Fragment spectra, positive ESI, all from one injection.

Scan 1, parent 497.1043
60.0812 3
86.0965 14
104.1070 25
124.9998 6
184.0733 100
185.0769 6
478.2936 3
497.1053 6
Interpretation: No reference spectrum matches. No formula scored well. Low-mass fragments fit 104.1070 C5H14NO+, 86.0965 C5H12N+. Retention 3.8 min.

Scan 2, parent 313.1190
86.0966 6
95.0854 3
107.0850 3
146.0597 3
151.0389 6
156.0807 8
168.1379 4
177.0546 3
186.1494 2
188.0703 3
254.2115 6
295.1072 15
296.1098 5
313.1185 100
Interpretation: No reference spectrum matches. Formula candidates: C17H17N2O4+ (68% of fragment height). Top candidate: [M+H]+ of C17H16N2O4. Under C17H17N2O4+: fragments: 295.1072 C17H15N2O3+, 188.0703 C11H10NO2+, 177.0546 C10H9O3+, 156.0807 C11H10N+, 151.0389 C8H7O3+, 146.0597 C9H8NO+, 107.0850 C8H11+, 95.0854 C7H11+. Retention 3.8 min.

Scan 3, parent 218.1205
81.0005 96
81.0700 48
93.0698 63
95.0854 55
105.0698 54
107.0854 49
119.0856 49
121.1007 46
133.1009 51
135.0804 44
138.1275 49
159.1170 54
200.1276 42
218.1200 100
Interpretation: Ion formula probably C10H20NO2S+. Retention 3.8 min.
Candidates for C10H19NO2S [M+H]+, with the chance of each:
  9-methylsulfonylnonanenitrile, CS(=O)(=O)CCCCCCCCC#N (0.44)
  not listed (0.56)
Peaks:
  218.1200: precursor
  138.1275: C9H16N+ (loss of CH4O2S)
  135.0804: C9H11O+ (loss of CH9NOS)
  133.1009: C10H13+ (loss of H7NO2S)
  121.1007: C9H13+ (loss of CH7NO2S)
  119.0856: C9H11+ (loss of CH9NO2S)
  107.0854: C8H11+
  105.0698: C8H9+
  95.0854: C7H11+
  93.0698: C7H9+
  81.0700: C6H9+
  81.0005: CH5O2S+

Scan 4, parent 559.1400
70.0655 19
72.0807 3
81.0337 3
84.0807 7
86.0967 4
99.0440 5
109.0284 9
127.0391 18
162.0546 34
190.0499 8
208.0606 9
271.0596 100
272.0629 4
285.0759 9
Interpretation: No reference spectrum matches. Formula candidates: C22H27N2O15+ (92% of fragment height). Under C22H27N2O15+: fragment formulas: 285.0759 C16H13O5+, 271.0596 C15H11O5+, 208.0606 C10H10NO4+, 190.0499 C10H8NO3+, 162.0546 C9H8NO2+, 127.0391 C6H7O3+, 109.0284 C6H5O2+, 99.0440 C5H7O2+, 84.0807 C5H10N+, 70.0655 C4H8N+. Retention 3.8 min.

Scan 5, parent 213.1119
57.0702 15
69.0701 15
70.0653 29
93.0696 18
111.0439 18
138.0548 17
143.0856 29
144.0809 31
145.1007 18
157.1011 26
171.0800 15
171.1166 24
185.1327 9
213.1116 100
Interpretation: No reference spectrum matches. No formula scored well. Low-mass fragments fit 145.1007 C11H13+, 144.0809 C10H10N+, 138.0548 C7H8NO2+, 111.0439 C6H7O2+, 93.0696 C7H9+, 70.0653 C4H8N+, 69.0701 C5H9+, 57.0702 C4H9+. Retention 3.8 min.

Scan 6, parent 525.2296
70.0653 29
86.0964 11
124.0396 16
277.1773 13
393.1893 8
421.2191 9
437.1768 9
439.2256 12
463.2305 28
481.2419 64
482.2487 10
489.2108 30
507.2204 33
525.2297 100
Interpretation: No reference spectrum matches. No formula scored well. Precursor loses H2O to 507.2204, C5H8O4 to 393.1893. Low-mass fragments fit 124.0396 C6H6NO2+, 86.0964 C5H12N+, 70.0653 C4H8N+. Retention 3.8 min.

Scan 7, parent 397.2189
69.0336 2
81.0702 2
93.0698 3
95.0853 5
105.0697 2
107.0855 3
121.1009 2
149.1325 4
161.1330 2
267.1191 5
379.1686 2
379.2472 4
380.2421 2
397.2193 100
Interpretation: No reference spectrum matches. No formula scored well. Low-mass fragments fit 161.1330 C12H17+, 149.1325 C11H17+, 121.1009 C9H13+, 107.0855 C8H11+, 105.0697 C8H9+, 95.0853 C7H11+, 93.0698 C7H9+, 81.0702 C6H9+, 69.0336 C4H5O+. Retention 3.8 min.

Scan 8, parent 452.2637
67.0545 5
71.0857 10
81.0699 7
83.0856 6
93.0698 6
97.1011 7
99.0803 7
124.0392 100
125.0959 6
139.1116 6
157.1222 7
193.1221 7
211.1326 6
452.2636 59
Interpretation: Ion formula probably C24H38NO7+. This scan alone may not settle the call. Retention 3.9 min.
Peaks:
  452.2636: precursor
  211.1326: C12H19O3+
  193.1221: C12H17O2+
  157.1222: C9H17O2+
  139.1116: C9H15O+
  125.0959: C8H13O+
  99.0803: C6H11O+
  97.1011: C7H13+
  93.0698: C7H9+
  83.0856: C6H11+
  81.0699: C6H9+
  71.0857: C5H11+
  67.0545: C5H7+

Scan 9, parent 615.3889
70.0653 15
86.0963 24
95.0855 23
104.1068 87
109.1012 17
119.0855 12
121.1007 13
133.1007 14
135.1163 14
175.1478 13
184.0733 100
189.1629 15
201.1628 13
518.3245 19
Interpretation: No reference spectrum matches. No formula scored well. Low-mass fragments fit 135.1163 C10H15+, 133.1007 C10H13+, 121.1007 C9H13+, 119.0855 C9H11+, 109.1012 C8H13+, 104.1068 C5H14NO+, 95.0855 C7H11+, 86.0963 C5H12N+, 70.0653 C4H8N+. Retention 3.9 min.

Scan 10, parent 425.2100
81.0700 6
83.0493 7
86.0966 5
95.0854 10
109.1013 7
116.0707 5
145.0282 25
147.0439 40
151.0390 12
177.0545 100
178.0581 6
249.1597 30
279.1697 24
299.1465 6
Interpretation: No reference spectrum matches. Formula candidates: C21H33N2O5S+ (100% of fragment height). Top candidate: [M+H]+ of C21H32N2O5S. Under C21H33N2O5S+: peaks explained: 299.1465 C19H23OS+, 279.1697 C15H23N2O3+, 249.1597 C14H21N2O2+, 177.0545 C10H9O3+, 151.0390 C8H7O3+, 147.0439 C9H7O2+, 145.0282 C9H5O2+, 116.0707 C5H10NO2+, 109.1013 C8H13+, 95.0854 C7H11+, 86.0966 C5H12N+, 83.0493 C5H7O+, 81.0700 C6H9+. Retention 3.9 min.

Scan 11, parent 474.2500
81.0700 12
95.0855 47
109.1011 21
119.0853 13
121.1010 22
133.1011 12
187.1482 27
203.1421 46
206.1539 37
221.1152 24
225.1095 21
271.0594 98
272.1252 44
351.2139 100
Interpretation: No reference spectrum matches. No formula scored well. Low-mass fragments fit 133.1011 C10H13+, 121.1010 C9H13+, 119.0853 C9H11+, 109.1011 C8H13+, 95.0855 C7H11+, 81.0700 C6H9+. Retention 3.9 min.

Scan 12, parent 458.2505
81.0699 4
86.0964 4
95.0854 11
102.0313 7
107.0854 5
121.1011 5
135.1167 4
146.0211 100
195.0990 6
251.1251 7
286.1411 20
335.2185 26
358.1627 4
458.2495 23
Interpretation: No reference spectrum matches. Formula candidates: C24H37NNaO6+ (97% of fragment height). Low-mass fragments fit 107.0854 C8H11+, 95.0854 C7H11+. Retention 4.0 min.

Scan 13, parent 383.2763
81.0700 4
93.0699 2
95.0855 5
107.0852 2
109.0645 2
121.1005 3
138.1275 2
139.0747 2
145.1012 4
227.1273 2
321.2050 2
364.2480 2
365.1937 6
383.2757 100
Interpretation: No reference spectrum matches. No formula scored well. Low-mass fragments fit 145.1012 C11H13+, 138.1275 C9H16N+, 121.1005 C9H13+, 109.0645 C7H9O+, 107.0852 C8H11+, 95.0855 C7H11+, 93.0699 C7H9+, 81.0700 C6H9+. Retention 4.0 min.

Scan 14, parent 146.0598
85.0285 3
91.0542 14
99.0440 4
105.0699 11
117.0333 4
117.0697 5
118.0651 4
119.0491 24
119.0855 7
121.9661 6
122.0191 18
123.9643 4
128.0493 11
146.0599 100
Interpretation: Composition C9H8NO+; not identified further. Retention 4.0 min.

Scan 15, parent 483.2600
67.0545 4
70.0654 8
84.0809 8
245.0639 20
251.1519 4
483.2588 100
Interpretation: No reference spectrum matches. No formula scored well. Low-mass fragments fit 84.0809 C5H10N+, 70.0654 C4H8N+, 67.0545 C5H7+. Retention 4.1 min.

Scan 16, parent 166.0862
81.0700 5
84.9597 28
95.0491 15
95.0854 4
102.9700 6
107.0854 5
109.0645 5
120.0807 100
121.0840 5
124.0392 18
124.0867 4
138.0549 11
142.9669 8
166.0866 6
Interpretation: Ion C9H12NO2+, likely [M+H]+ of C9H11NO2; structure open. Retention 4.1 min.
Candidates, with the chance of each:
  Phenylalanine, NC(Cc1ccccc1)C(=O)O as [M+H]+ (0.10)
  Cinnamic acid, O=C(O)C=Cc1ccccc1 as [M+NH4]+ (0.08)
  not listed (0.82)
Peaks:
  166.0866: precursor
  138.0549: C7H8NO2+ (loss of C2H4)
  124.0392: C6H6NO2+ (loss of C3H6)
  120.0807: C8H10N+ (loss of CH2O2)
  109.0645: C7H9O+ (loss of C2H3NO)
  107.0854: C8H11+ (loss of CHNO2)
  95.0854: C7H11+ (loss of C2HNO2)
  95.0491: C6H7O+ (loss of C3H5NO)
  81.0700: C6H9+ (loss of C3H3NO2)

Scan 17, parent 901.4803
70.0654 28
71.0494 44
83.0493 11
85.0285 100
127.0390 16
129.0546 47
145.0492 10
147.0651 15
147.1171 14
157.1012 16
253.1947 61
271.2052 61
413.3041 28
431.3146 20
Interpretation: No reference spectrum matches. No formula scored well. Low-mass fragments fit 157.1012 C12H13+, 147.1171 C11H15+, 147.0651 C6H11O4+, 129.0546 C6H9O3+, 127.0390 C6H7O3+, 85.0285 C4H5O2+, 83.0493 C5H7O+, 71.0494 C4H7O+, 70.0654 C4H8N+. Retention 4.1 min.

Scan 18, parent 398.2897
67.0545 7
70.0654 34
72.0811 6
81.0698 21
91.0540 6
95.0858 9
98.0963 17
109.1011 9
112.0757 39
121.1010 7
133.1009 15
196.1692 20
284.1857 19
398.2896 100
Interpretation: Ion formula probably C22H40NO5+. Retention 4.1 min.
Peaks:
  398.2896: precursor
  284.1857: C15H26NO4+
  196.1692: C12H22NO+
  133.1009: C10H13+
  121.1010: C9H13+
  112.0757: C6H10NO+
  109.1011: C8H13+
  98.0963: C6H12N+
  95.0858: C7H11+
  91.0540: C7H7+
  81.0698: C6H9+
  72.0811: C4H10N+
  70.0654: C4H8N+
  67.0545: C5H7+

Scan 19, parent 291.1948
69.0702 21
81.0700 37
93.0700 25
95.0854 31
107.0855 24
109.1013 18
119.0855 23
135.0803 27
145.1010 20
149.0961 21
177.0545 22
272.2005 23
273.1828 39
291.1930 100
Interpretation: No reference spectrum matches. No formula scored well. Low-mass fragments fit 149.0961 C10H13O+, 145.1010 C11H13+, 135.0803 C9H11O+, 119.0855 C9H11+, 109.1013 C8H13+, 107.0855 C8H11+, 95.0854 C7H11+, 93.0700 C7H9+, 81.0700 C6H9+, 69.0702 C5H9+. Retention 4.1 min.

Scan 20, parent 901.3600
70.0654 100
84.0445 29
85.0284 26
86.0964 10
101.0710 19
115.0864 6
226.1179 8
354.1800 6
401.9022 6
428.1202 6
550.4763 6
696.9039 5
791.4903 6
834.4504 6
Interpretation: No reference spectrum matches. No formula scored well. Low-mass fragments fit 115.0864 C5H11N2O+, 101.0710 C4H9N2O+, 86.0964 C5H12N+, 85.0284 C4H5O2+, 84.0445 C4H6NO+, 70.0654 C4H8N+. Retention 4.2 min.

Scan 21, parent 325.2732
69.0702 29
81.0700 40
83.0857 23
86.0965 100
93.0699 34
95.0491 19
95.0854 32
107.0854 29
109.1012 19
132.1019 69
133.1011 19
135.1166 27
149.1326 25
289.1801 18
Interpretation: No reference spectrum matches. No formula scored well. Low-mass fragments fit 149.1326 C11H17+, 135.1166 C10H15+, 109.1012 C8H13+, 107.0854 C8H11+, 95.0854 C7H11+, 95.0491 C6H7O+, 93.0699 C7H9+, 86.0965 C5H12N+, 83.0857 C6H11+, 81.0700 C6H9+, 69.0702 C5H9+. Retention 4.2 min.

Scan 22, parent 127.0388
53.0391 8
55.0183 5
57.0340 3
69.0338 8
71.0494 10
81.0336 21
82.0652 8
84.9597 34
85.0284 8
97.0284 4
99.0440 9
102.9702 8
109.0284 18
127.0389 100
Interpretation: Composition C6H7O3+; not identified further. May be an in-source fragment. Retention 4.2 min.
Peaks:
  127.0389: precursor
  109.0284: C6H5O2+ (loss of H2O)
  99.0440: C5H7O2+ (loss of CO)
  97.0284: C5H5O2+ (loss of CH2O)
  85.0284: C4H5O2+ (loss of C2H2O)
  81.0336: C5H5O+ (loss of CH2O2)
  71.0494: C4H7O+ (loss of C2O2)
  69.0338: C4H5O+ (loss of C2H2O2)
  57.0340: C3H5O+ (loss of C3H2O2)
  55.0183: C3H3O+ (loss of C3H4O2)
  53.0391: C4H5+ (loss of C2H2O3)

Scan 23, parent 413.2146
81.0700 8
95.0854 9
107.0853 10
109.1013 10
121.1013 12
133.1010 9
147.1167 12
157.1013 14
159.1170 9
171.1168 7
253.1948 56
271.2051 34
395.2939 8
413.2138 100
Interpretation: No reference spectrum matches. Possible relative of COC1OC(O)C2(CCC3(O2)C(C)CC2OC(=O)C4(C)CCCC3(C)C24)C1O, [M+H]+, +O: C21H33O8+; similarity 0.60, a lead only. Formula candidates: C25H33O3S+ (96% of fragment height). Low-mass fragments fit 171.1168 C13H15+, 159.1170 C12H15+, 157.1013 C12H13+, 147.1167 C11H15+, 133.1010 C10H13+, 121.1013 C9H13+, 109.1013 C8H13+, 107.0853 C8H11+, 95.0854 C7H11+, 81.0700 C6H9+. Retention 4.2 min.

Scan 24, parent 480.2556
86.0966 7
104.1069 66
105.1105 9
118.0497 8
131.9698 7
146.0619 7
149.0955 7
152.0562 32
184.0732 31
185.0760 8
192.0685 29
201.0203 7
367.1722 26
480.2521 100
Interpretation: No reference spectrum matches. No formula scored well. Low-mass fragments fit 118.0497 C4H8NO3+, 104.1069 C5H14NO+, 86.0966 C5H12N+. Retention 4.2 min.

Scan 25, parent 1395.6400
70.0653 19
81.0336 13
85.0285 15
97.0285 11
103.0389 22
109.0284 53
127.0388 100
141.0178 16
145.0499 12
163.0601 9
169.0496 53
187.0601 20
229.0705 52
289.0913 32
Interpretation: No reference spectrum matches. No formula scored well. Low-mass fragments fit 169.0496 C8H9O4+, 163.0601 C6H11O5+, 127.0388 C6H7O3+, 109.0284 C6H5O2+, 103.0389 C4H7O3+, 97.0285 C5H5O2+, 85.0285 C4H5O2+, 81.0336 C5H5O+, 70.0653 C4H8N+. Retention 4.3 min.

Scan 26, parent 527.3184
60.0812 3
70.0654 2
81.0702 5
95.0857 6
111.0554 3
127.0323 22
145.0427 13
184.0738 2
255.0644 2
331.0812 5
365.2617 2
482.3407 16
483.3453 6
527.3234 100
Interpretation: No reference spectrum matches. No formula scored well. Low-mass fragments fit 111.0554 C5H7N2O+, 95.0857 C7H11+, 81.0702 C6H9+, 70.0654 C4H8N+, 60.0812 C3H10N+. Retention 4.3 min.

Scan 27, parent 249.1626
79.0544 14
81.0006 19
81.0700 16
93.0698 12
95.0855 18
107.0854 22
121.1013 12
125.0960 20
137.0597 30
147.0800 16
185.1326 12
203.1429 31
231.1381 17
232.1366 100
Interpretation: Ion C11H25N2O2S+, likely [M+NH4]+ of C11H21NO2S; structure open. Class: Sulfonyls. This scan alone may not settle the call. Retention 4.3 min.
Candidates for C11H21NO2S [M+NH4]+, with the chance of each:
  Rorifone, CS(=O)(=O)CCCCCCCCCC#N (0.40)
  not listed (0.60)
Peaks:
  232.1366: C11H22NO2S+ (loss of NH3)
  125.0960: C8H13O+
  121.1013: C9H13+
  107.0854: C8H11+
  95.0855: C7H11+
  93.0698: C7H9+
  81.0700: C6H9+
  81.0006: CH5O2S+
  79.0544: C6H7+

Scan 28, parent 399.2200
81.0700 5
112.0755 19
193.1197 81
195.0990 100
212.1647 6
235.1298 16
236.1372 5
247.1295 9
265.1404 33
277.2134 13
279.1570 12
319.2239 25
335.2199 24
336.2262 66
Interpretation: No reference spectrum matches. No formula scored well. Low-mass fragments fit 112.0755 C6H10NO+, 81.0700 C6H9+. Retention 4.3 min.

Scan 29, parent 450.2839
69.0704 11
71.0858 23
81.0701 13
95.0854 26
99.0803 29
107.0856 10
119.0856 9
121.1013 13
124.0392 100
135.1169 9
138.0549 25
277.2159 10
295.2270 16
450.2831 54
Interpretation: Ion formula probably C25H40NO6+. Retention 4.3 min.
Peaks:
  450.2831: precursor
  295.2270: C18H31O3+
  277.2159: C18H29O2+
  138.0549: C7H8NO2+
  135.1169: C10H15+
  124.0392: C6H6NO2+
  121.1013: C9H13+
  119.0856: C9H11+
  107.0856: C8H11+
  99.0803: C6H11O+
  95.0854: C7H11+
  81.0701: C6H9+
  71.0858: C5H11+
  69.0704: C5H9+

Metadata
Source given for the study: C57BL/6N
Mass spectrometer: Q Exactive
Study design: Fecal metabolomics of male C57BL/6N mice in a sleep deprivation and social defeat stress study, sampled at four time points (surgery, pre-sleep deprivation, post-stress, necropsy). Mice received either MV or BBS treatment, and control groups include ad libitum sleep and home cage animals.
This injection: time: post stress; extract: methanol-water (1:1); material: control food; method: C18 reverse phase, positive mode, Q Exactive; latitude and longitude as deposited: 42.06 N, 87.67 W
Title: ONR Primary - Stool
